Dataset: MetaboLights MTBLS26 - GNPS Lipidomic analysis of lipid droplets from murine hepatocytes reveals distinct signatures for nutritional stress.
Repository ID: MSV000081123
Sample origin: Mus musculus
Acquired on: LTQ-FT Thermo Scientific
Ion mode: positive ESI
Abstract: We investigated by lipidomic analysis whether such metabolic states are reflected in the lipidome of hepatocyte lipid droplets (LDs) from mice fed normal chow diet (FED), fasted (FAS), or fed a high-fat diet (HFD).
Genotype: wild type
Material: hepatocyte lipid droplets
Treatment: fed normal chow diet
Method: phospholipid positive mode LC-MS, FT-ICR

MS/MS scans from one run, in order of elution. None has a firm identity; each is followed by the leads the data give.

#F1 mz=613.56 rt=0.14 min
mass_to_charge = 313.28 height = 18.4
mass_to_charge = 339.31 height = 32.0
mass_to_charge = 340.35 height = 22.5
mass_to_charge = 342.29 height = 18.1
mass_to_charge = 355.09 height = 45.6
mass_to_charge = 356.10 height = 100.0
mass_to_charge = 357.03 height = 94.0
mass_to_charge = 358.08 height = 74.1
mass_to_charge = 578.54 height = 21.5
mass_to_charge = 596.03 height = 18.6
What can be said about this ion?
Ion formula probably C37H74NO5+. The selected precursor is its M+1 isotope peak.

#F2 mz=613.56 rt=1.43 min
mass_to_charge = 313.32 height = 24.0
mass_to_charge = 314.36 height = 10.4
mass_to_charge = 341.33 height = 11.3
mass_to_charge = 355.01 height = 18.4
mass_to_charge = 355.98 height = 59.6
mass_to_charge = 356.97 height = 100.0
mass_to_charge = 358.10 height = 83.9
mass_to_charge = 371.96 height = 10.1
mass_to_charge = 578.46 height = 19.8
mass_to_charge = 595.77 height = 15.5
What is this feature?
Ion formula probably C37H74NO5+. The selected precursor is its M+1 isotope peak.

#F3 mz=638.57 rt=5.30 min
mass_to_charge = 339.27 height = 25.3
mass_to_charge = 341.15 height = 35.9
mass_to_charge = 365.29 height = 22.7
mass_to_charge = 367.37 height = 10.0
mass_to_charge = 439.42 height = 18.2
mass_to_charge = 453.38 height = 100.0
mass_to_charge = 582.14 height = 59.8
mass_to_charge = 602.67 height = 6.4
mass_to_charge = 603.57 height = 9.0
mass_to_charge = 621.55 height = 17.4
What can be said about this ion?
Ion formula probably C39H76NO5+. A better scan would help confirm this. Confidence 0.72.

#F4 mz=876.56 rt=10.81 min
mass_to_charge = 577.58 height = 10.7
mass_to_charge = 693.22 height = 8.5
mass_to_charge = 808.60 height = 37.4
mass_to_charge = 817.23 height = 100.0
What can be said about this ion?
Ion formula probably C45H83NO13P+.

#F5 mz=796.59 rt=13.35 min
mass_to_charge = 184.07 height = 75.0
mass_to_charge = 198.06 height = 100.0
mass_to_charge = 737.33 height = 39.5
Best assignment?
Ion formula probably C45H83NO8P+. A better scan would help confirm this.

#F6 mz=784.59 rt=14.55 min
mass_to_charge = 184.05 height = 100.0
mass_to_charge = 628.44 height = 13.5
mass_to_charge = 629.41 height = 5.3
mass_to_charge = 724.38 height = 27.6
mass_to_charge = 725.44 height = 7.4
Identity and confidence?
Ion formula probably C44H83NO8P+.

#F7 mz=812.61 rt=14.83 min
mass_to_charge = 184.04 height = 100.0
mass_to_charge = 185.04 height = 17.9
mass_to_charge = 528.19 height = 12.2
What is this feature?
A weak lead: PC 38:3, C46H86NO8P, [M+H]+. A better scan would help confirm this. Confidence 0.61.

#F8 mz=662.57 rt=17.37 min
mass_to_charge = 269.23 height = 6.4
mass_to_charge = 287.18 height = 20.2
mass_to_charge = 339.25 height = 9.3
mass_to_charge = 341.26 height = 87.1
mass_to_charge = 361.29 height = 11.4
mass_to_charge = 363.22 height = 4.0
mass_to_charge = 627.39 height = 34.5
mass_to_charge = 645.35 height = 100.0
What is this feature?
Ion formula probably C41H76NO5+. A better scan would help confirm this.
